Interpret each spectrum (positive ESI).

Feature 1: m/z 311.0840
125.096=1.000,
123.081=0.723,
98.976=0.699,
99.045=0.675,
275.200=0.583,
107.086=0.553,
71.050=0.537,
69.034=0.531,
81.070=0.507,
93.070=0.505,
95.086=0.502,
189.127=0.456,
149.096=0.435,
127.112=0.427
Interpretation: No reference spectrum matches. Formula: undetermined. By mass alone: 107.086 C8H11+, 95.086 C7H11+, 93.070 C7H9+, 81.070 C6H9+, 71.050 C4H7O+, 69.034 C4H5O+. Observed at 180 s.

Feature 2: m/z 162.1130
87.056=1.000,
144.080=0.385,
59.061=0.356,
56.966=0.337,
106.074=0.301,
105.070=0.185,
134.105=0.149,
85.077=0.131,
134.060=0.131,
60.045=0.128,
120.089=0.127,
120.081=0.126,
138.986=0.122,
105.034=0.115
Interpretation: Ion formula probably C7H16NO3+. Much of the strong signal is not assigned to this ion. Observed at 178 s.

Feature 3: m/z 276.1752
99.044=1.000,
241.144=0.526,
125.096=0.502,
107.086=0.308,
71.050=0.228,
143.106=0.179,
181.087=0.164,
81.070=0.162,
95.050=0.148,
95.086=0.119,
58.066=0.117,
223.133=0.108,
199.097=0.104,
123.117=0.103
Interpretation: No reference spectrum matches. Formula: undetermined. By mass alone: 123.117 C9H15+, 95.086 C7H11+, 81.070 C6H9+, 71.050 C4H7O+, 58.066 C3H8N+. Observed at 179 s.

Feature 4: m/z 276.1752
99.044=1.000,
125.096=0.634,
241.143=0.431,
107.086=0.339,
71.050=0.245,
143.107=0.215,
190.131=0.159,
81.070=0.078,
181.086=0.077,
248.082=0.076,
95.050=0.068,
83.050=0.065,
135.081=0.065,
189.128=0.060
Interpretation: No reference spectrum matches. Formula: undetermined. By mass alone: 83.050 C5H7O+, 81.070 C6H9+, 71.050 C4H7O+. Observed at 180 s.

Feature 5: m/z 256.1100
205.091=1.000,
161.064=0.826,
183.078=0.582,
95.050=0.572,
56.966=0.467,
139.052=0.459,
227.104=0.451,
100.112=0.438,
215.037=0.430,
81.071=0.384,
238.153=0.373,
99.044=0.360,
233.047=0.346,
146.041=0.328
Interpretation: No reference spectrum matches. Formula: undetermined. By mass alone: 100.112 C6H14N+, 81.071 C6H9+. Observed at 179 s.

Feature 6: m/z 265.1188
99.044=1.000 C5H7O2+,
247.132=0.764,
191.070=0.674 C11H11O3+ loss of C2H6N2O,
93.070=0.544 C7H9+,
205.122=0.500,
105.070=0.448 C8H9+,
95.050=0.430 C6H7O+,
123.081=0.415,
109.065=0.402 C7H9O+,
121.101=0.381 C9H13+,
81.070=0.354 C6H9+,
119.086=0.352 C9H11+,
187.112=0.349,
85.065=0.348 C5H9O+
Interpretation: Likely Phenylacetylglutamine, NC(=O)CCC(NC(=O)Cc1ccccc1)C(=O)O (C13H16N2O4, [M+H]+). Class: Carboxylic acids and derivatives. A better scan would help confirm this. (p = 0.75). Observed at 179 s.
Candidates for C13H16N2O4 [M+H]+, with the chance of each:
- Phenylacetylglutamine, NC(=O)CCC(NC(=O)Cc1ccccc1)C(=O)O, p=75%
- not listed, p=25%

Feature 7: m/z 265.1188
99.044=1.000 C5H7O2+,
247.132=0.823,
191.070=0.651 C11H11O3+ loss of C2H6N2O,
93.070=0.625 C7H9+,
205.122=0.585,
105.070=0.554 C8H9+,
119.086=0.502 C9H11+,
81.070=0.459 C6H9+,
85.065=0.451 C5H9O+,
109.065=0.448 C7H9O+,
135.080=0.428 C9H11O+,
95.049=0.421 C6H7O+,
121.101=0.413 C9H13+,
187.112=0.405
Interpretation: Likely Phenylacetylglutamine, NC(=O)CCC(NC(=O)Cc1ccccc1)C(=O)O (C13H16N2O4, [M+H]+). Class: Carboxylic acids and derivatives. A better scan would help confirm this. (p = 0.75). Observed at 177 s.
Candidates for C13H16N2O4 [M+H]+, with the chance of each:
- Phenylacetylglutamine, NC(=O)CCC(NC(=O)Cc1ccccc1)C(=O)O, p=75%
- not listed, p=25%

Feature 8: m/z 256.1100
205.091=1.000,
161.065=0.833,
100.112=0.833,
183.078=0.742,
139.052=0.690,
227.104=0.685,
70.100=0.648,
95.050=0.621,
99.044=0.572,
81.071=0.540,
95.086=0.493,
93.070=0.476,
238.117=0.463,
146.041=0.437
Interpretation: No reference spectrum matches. Formula: undetermined. By mass alone: 100.112 C6H14N+, 95.086 C7H11+, 93.070 C7H9+, 81.071 C6H9+. Observed at 180 s.

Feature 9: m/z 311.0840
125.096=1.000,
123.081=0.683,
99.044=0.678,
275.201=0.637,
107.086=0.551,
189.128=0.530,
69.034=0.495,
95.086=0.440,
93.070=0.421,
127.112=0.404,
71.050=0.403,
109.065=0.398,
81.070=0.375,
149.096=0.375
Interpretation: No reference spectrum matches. Formula: undetermined. By mass alone: 107.086 C8H11+, 95.086 C7H11+, 93.070 C7H9+, 81.070 C6H9+, 71.050 C4H7O+, 69.034 C4H5O+. Observed at 180 s.

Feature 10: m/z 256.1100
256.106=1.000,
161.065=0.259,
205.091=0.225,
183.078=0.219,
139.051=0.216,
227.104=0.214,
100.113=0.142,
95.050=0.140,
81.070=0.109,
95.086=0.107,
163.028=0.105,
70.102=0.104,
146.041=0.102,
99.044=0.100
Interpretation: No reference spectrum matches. Formula: undetermined. By mass alone: 100.113 C6H14N+, 95.086 C7H11+, 81.070 C6H9+. Observed at 180 s.

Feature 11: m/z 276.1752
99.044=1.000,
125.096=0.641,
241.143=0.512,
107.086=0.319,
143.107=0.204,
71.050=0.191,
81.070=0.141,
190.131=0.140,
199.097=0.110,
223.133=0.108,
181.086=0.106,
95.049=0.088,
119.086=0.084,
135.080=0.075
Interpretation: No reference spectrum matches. Formula: undetermined. By mass alone: 119.086 C9H11+, 81.070 C6H9+, 71.050 C4H7O+. Observed at 179 s.

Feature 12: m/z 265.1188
145.065=1.000 C10H9O+,
173.060=0.999 C11H9O2+ loss of C2H8N2O2,
205.086=0.862 C12H13O3+ loss of CH4N2O,
247.133=0.644,
99.044=0.615 C5H7O2+,
117.070=0.528 C9H9+,
191.070=0.521 C11H11O3+ loss of C2H6N2O,
217.086=0.503,
190.063=0.432 C11H10O3+•,
93.070=0.384 C7H9+,
205.122=0.354,
119.086=0.350 C9H11+,
105.070=0.333 C8H9+,
109.065=0.322 C7H9O+
Interpretation: Ion formula probably C13H17N2O4+. (p = 0.60). Observed at 179 s.

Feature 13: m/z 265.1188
99.044=1.000 C5H7O2+,
247.133=0.722,
191.070=0.629 C11H11O3+ loss of C2H6N2O,
93.070=0.573 C7H9+,
205.122=0.533,
105.070=0.486 C8H9+,
121.101=0.455 C9H13+,
85.065=0.451 C5H9O+,
119.086=0.436 C9H11+,
95.050=0.431 C6H7O+,
187.112=0.424,
109.065=0.417 C7H9O+,
121.065=0.396 C8H9O+,
123.081=0.385
Interpretation: Likely Phenylacetylglutamine, NC(=O)CCC(NC(=O)Cc1ccccc1)C(=O)O (C13H16N2O4, [M+H]+). Class: Carboxylic acids and derivatives. A better scan would help confirm this. (p = 0.75). Observed at 178 s.
Candidates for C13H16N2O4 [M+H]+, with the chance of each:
- Phenylacetylglutamine, NC(=O)CCC(NC(=O)Cc1ccccc1)C(=O)O, p=75%
- not listed, p=25%

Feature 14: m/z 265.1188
173.060=1.000 C11H9O2+ loss of C2H8N2O2,
145.065=0.941 C10H9O+,
205.086=0.915 C12H13O3+ loss of CH4N2O,
217.086=0.583,
117.070=0.479 C9H9+,
190.063=0.390 C11H10O3+•,
115.054=0.246 C9H7+,
99.045=0.226 C5H7O2+,
203.070=0.200 C12H11O3+ loss of CH6N2O,
156.057=0.190 C11H8O+•,
247.132=0.186,
147.080=0.141 C10H11O+,
93.070=0.137 C7H9+,
191.070=0.134 C11H11O3+ loss of C2H6N2O
Interpretation: Likely formula C13H16N2O4 ([M+H]+, ion C13H17N2O4+). (p = 0.74). Observed at 180 s.

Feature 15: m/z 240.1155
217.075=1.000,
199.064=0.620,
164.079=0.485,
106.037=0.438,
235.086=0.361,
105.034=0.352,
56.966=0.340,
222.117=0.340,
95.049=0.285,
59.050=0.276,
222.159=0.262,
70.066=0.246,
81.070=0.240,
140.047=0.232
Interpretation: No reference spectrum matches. Formula: undetermined. By mass alone: 81.070 C6H9+, 70.066 C4H8N+, 59.050 C3H7O+. Observed at 178 s.

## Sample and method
Source given for the study: chemicals
Instrument: Q Exactive Plus
Study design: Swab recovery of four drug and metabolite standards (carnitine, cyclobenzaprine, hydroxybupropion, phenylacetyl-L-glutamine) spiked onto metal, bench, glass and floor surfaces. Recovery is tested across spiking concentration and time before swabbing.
Run details: dose: 10 uM; setting: Floor surface; time: 10080 min; material: phenylacetyl L-glutamine
Study: Swabbing Project Massive Documents data
